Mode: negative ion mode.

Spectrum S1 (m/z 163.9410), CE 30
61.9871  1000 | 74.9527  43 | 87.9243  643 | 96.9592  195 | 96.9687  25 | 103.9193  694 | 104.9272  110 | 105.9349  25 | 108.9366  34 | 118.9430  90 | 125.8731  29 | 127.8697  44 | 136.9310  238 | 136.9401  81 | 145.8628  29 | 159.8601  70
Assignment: Likely inorganic or metal-containing ion. Confidence 0.80. The spectrum may be mixed. RT = 16.4 min

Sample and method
Organism or sample type: Homo sapiens
Instrument: Thermo Q Exactive Orbitrap
Treatment: normoxia (control)
Material: cultured cells
Method: negative mode, reversed phase
Strain: 5637 bladder cancer cell line
Time: 24 h
Run details: chromatography: Reversed phase; Acquity UPLC HSS T3 (150 x 2.1mm,1.8um)
Dataset: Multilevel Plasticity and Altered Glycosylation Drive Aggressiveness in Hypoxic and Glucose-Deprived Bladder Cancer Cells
